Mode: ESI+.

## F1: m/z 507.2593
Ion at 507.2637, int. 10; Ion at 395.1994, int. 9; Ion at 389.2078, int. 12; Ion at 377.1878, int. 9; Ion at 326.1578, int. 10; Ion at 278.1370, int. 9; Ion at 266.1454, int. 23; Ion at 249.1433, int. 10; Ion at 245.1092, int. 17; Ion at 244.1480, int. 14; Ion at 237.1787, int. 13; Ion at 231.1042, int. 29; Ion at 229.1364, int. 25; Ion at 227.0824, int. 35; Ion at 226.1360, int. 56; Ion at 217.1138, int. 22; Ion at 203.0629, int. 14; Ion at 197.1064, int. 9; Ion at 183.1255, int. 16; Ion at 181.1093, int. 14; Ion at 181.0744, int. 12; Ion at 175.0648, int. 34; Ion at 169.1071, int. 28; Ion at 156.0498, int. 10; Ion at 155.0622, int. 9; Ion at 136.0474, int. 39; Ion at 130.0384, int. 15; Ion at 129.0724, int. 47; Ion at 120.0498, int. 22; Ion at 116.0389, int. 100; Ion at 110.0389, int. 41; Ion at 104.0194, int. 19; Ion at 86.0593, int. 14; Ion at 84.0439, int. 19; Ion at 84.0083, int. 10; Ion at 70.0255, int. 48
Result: Fragments with one fitting formula: 86.0593 C4H8NO+, 84.0439 C4H6NO+, 84.0083 C3H2NO2+. Commonly read as 84.0439 (glutamate or glutamine fragment), though other structures fit. Elutes at 3.9 min.

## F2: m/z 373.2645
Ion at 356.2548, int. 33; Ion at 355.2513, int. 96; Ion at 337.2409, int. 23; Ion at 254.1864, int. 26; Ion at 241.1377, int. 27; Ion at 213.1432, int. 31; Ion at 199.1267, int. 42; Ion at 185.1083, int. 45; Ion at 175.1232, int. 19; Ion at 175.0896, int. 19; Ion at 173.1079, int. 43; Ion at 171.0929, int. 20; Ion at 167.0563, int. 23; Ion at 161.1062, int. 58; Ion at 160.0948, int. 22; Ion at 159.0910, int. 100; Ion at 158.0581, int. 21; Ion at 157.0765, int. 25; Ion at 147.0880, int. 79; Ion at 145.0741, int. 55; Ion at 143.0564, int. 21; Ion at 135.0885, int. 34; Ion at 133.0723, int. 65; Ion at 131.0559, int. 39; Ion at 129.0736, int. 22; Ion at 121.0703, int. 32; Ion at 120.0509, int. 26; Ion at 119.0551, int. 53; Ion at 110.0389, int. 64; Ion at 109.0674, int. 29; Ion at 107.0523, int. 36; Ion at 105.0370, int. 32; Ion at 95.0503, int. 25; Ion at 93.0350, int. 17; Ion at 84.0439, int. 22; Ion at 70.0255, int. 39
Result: Tentative formulas, best first: C18H37N4O2S+, score 0.68. The first would be C18H36N4O2S as [M+H]+. Under C18H37N4O2S+: main product ions: 355.2513 C18H35N4OS+, 337.2409 C18H33N4S+, 254.1864 C13H24N3O2+, 241.1377 C12H21N2OS+, 199.1267 C10H19N2S+, 185.1083 C12H13N2+, 175.1232 C11H15N2+, 175.0896 C7H15N2OS+, 173.1079 C11H13N2+, 159.0910 C10H11N2+, 157.0765 C10H9N2+, 147.0880 C4H11N4O2+, 143.0564 C4H7N4O2+, 107.0523 C4H11OS+, 105.0370 C4H9OS+, 84.0439 C4H6NO+. Elutes at 4.1 min.

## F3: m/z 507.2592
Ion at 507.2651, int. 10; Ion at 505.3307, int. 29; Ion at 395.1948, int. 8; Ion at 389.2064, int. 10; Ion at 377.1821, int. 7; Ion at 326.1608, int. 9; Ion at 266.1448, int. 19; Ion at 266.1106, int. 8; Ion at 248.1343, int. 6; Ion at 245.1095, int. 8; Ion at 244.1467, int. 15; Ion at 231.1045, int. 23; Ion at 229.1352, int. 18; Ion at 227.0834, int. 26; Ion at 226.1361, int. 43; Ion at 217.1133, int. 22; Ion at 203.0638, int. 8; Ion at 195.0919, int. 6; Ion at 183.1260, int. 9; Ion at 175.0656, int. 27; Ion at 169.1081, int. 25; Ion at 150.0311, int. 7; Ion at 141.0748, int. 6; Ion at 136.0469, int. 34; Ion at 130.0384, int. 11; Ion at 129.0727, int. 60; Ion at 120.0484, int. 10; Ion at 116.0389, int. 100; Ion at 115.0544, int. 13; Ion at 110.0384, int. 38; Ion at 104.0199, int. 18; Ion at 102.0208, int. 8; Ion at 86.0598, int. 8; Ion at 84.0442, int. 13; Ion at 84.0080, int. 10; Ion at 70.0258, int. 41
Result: Fragments with one fitting formula: 169.1081 C7H13N4O+, 115.0544 C9H7+, 86.0598 C4H8NO+, 84.0442 C4H6NO+, 84.0080 C3H2NO2+. Elutes at 4.0 min.

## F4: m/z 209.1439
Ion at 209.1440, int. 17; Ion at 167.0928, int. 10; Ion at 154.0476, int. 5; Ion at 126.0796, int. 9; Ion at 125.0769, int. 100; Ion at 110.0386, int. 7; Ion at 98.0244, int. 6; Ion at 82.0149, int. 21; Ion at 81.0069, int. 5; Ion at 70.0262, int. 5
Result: No confident match or formula. Elutes at 4.0 min.

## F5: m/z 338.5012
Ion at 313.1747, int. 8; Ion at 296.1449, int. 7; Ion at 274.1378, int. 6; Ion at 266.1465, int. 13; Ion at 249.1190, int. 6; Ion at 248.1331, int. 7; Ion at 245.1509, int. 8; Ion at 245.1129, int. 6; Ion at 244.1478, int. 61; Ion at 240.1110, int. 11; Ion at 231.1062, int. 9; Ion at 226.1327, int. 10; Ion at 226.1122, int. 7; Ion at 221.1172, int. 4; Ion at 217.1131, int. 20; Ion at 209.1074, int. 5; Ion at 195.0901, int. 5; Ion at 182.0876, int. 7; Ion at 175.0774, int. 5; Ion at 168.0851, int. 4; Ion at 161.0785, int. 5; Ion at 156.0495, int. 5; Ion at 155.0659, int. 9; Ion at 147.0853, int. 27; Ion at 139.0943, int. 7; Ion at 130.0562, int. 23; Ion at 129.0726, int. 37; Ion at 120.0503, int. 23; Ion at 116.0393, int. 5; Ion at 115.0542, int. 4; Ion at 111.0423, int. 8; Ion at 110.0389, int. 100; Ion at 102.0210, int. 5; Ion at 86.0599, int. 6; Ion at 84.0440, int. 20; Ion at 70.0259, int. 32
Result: Fragments with one fitting formula: 86.0599 C4H8NO+, 84.0440 C4H6NO+. Commonly read as 84.0440 (glutamate or glutamine fragment), though other structures fit. Elutes at 3.8 min.

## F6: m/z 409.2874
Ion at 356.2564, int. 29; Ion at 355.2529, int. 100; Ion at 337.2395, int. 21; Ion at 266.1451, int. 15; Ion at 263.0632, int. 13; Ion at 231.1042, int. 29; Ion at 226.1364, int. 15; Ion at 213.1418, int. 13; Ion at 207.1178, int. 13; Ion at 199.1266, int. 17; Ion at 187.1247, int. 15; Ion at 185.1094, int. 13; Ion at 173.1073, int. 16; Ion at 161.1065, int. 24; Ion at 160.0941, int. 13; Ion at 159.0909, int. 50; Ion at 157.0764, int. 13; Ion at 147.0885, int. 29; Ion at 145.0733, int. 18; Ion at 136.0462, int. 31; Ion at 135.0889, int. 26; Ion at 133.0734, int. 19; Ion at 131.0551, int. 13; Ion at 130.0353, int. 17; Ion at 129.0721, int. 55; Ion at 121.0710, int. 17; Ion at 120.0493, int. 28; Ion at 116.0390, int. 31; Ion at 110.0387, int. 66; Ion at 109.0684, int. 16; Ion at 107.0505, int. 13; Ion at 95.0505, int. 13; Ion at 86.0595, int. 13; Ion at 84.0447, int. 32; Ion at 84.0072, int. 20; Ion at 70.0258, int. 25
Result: Fragments with one fitting formula: 173.1073 C11H13N2+, 161.1065 C10H13N2+, 159.0909 C10H11N2+, 157.0764 C10H9N2+, 86.0595 C4H8NO+, 84.0447 C4H6NO+, 84.0072 C3H2NO2+. Commonly read as 159.0909 (tryptophan immonium), 84.0447 (glutamate or glutamine fragment), though other structures fit. Elutes at 4.1 min.

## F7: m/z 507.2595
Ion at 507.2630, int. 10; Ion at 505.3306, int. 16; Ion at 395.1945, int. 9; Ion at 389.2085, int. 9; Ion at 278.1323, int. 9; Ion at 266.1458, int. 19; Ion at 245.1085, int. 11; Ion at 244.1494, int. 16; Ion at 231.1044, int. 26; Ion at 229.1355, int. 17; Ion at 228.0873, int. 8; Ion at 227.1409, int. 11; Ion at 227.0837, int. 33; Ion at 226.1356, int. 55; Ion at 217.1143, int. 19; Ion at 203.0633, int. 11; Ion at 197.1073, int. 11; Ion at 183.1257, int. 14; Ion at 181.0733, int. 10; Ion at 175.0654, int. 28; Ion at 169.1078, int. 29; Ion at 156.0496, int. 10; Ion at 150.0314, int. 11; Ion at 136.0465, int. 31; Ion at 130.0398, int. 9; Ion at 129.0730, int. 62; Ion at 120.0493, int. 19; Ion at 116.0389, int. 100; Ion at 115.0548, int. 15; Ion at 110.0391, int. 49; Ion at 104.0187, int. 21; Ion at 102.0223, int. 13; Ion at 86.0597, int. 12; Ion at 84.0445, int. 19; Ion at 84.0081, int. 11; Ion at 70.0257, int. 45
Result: Fragments with one fitting formula: 169.1078 C7H13N4O+, 130.0398 C7H4N3+, 115.0548 C9H7+, 86.0597 C4H8NO+, 84.0445 C4H6NO+, 84.0081 C3H2NO2+. Commonly read as 84.0445 (glutamate or glutamine fragment), though other structures fit. Elutes at 4.0 min.

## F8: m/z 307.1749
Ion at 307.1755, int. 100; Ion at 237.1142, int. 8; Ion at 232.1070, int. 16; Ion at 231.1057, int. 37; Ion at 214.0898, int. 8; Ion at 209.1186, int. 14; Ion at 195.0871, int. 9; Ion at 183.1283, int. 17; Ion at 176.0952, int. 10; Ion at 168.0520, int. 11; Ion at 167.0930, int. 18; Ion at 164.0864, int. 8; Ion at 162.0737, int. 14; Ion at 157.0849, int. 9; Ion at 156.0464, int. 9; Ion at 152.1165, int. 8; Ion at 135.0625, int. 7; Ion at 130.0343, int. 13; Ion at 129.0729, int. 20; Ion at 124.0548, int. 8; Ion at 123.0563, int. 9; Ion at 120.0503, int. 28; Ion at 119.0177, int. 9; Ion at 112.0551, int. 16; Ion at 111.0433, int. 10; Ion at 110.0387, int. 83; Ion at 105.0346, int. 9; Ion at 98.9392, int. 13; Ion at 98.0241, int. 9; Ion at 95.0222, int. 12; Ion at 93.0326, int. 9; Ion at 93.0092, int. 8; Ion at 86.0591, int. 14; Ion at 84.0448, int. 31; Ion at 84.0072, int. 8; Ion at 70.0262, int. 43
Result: Fragments with one fitting formula: 98.0241 C4H4NO2+, 84.0448 C4H6NO+, 84.0072 C3H2NO2+. Commonly read as 84.0448 (glutamate or glutamine fragment), though other structures fit. Elutes at 4.1 min.

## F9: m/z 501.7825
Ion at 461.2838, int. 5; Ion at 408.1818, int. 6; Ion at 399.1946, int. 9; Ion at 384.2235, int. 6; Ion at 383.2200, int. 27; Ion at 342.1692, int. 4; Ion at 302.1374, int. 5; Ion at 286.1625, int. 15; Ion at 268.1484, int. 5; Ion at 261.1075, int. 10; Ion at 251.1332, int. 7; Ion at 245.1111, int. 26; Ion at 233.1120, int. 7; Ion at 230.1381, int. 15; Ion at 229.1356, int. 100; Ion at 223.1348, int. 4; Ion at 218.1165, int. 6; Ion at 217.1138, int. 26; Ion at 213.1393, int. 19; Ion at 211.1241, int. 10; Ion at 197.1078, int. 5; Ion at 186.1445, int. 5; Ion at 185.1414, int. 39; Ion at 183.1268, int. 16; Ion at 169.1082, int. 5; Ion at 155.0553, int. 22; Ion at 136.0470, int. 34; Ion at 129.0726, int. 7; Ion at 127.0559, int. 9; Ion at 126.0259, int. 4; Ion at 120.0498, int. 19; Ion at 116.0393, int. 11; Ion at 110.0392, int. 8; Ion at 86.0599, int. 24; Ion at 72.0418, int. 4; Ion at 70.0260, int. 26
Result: Fragments with one fitting formula: 169.1082 C7H13N4O+, 86.0599 C4H8NO+. Elutes at 3.5 min.

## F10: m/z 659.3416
Ion at 659.3408, int. 27 = C32H47N6O9+ precursor; Ion at 588.3010, int. 4 = C29H42N5O8+ (C3H5NO lost); Ion at 492.2490, int. 4; Ion at 491.2459, int. 14 = C19H35N6O9+ (C13H12 lost); Ion at 345.1738, int. 19; Ion at 344.1709, int. 100; Ion at 341.1708, int. 8; Ion at 326.1593, int. 6 = C16H24NO6+; Ion at 316.1533, int. 10 = C18H22NO4+; Ion at 298.1414, int. 7; Ion at 247.1114, int. 8 = C18H15O+; Ion at 245.1094, int. 11 = C5H17N4O7+; Ion at 244.1117, int. 9 = C18H14N+; Ion at 229.0993, int. 15; Ion at 228.0868, int. 6; Ion at 227.0837, int. 46; Ion at 217.1137, int. 10; Ion at 199.0863, int. 22 = C12H11N2O+; Ion at 169.0724, int. 38 = C6H9N4O2+; Ion at 141.0743, int. 23; Ion at 120.0499, int. 15; Ion at 70.0259, int. 8
Result: Tentative composition C32H47N6O9+. The call may need more than this one scan. Elutes at 2.9 min.
Ranked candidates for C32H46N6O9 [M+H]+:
  0.15 CC(N)C(=O)N1CCCC1C(=O)NC(Cc1ccccc1)C(=O)N1CCCC1C(=O)NC(CCC(=O)O)C(=O)NC(C(=O)O)C(C)C (in silico)
  0.85 other

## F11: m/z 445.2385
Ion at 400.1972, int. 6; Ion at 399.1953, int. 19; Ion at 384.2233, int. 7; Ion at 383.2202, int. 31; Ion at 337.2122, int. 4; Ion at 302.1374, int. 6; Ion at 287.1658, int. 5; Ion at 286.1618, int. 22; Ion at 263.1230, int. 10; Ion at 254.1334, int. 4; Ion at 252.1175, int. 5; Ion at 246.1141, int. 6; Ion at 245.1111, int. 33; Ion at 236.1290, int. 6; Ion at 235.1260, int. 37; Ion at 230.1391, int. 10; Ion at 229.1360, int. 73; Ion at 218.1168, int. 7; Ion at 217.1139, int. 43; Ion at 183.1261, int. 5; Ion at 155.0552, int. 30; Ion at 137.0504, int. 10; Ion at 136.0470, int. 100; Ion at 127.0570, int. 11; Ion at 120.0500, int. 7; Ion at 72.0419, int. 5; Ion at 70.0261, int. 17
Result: Probably not a sample metabolite as such: magnesium adduct ion, MgC17H38N2O8Na+. Elutes at 3.3 min.

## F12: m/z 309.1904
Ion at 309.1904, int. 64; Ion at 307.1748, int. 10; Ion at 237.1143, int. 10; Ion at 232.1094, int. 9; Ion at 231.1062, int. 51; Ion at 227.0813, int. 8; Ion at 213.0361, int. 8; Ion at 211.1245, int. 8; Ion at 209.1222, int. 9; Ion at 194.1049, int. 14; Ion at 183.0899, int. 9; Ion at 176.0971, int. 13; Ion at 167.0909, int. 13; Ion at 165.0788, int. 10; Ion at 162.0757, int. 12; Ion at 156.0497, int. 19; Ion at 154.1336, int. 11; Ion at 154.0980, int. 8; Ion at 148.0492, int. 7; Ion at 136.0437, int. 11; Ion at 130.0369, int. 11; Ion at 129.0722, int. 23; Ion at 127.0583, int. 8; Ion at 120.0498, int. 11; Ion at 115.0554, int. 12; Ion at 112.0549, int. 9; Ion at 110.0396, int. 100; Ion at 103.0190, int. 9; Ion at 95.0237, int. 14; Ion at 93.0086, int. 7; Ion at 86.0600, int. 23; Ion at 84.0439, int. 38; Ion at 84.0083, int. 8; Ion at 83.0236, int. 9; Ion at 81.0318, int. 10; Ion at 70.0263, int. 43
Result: Fragments with one fitting formula: 154.1336 C8H16N3+, 95.0237 C4H3N2O+, 86.0600 C4H8NO+, 84.0439 C4H6NO+, 84.0083 C3H2NO2+, 83.0236 C3H3N2O+. Commonly read as 84.0439 (glutamate or glutamine fragment), though other structures fit. Elutes at 4.0 min.

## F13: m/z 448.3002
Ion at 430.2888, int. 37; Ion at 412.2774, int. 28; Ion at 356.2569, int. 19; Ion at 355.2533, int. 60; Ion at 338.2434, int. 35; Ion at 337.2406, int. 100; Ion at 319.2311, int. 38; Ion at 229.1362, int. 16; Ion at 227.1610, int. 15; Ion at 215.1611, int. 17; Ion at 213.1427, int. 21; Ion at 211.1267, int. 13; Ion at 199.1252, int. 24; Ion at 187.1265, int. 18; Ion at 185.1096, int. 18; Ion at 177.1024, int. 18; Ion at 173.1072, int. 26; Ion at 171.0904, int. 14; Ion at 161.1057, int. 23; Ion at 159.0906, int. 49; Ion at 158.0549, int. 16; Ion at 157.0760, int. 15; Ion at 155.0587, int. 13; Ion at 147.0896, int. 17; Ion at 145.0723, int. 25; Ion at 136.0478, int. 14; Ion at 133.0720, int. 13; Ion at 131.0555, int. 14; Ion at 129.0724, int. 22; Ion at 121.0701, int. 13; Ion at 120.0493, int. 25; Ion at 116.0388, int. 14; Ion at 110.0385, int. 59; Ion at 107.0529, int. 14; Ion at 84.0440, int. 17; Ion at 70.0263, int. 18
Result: Precursor loses H2O to 430.2888, 2 H2O to 412.2774. Fragments with one fitting formula: 173.1072 C11H13N2+, 157.0760 C10H9N2+, 84.0440 C4H6NO+. Commonly read as 84.0440 (glutamate or glutamine fragment), though other structures fit. Tentative formulas, best first: C25H42N3O2S+, score 0.14. Elutes at 3.9 min.

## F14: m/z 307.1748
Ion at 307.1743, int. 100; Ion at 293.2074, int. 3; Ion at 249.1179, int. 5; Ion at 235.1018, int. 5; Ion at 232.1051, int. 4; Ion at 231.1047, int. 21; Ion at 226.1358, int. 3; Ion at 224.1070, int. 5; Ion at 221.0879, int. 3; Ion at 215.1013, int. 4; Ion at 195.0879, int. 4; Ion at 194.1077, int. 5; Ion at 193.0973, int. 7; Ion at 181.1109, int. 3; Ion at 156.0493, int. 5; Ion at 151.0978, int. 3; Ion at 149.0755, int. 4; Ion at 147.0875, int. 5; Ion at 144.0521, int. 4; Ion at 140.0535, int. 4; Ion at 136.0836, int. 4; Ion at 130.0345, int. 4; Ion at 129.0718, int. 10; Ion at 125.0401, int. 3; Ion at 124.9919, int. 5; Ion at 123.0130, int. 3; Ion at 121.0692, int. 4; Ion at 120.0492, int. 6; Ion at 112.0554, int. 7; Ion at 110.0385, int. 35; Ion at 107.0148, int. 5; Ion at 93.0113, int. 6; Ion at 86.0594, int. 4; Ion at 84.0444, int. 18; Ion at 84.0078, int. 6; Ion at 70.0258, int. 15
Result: Fragments with one fitting formula: 151.0978 C7H11N4+, 86.0594 C4H8NO+, 84.0444 C4H6NO+, 84.0078 C3H2NO2+. Commonly read as 84.0444 (glutamate or glutamine fragment), though other structures fit. Elutes at 4.1 min.

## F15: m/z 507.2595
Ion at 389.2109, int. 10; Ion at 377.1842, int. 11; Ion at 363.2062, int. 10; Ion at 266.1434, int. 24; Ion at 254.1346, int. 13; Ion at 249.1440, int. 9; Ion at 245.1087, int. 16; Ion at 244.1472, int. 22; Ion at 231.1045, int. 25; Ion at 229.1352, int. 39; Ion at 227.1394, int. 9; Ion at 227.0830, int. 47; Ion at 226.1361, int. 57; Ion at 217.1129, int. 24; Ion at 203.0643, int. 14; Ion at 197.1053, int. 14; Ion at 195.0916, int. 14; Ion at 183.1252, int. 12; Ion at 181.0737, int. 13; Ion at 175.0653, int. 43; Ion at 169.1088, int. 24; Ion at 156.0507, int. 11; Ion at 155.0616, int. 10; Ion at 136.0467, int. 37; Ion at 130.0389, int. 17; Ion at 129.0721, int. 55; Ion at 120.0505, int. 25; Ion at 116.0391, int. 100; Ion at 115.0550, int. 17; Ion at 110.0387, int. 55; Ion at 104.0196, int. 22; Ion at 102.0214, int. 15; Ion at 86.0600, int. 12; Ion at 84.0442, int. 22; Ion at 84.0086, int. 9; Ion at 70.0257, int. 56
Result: Fragments with one fitting formula: 115.0550 C9H7+, 86.0600 C4H8NO+, 84.0442 C4H6NO+, 84.0086 C3H2NO2+. Commonly read as 84.0442 (glutamate or glutamine fragment), though other structures fit. Elutes at 3.9 min.

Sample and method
Organism: Paenibacillus
Instrument: impact HD
Medium: BHI
Time: 48 h
Material: bacterial culture extract
Data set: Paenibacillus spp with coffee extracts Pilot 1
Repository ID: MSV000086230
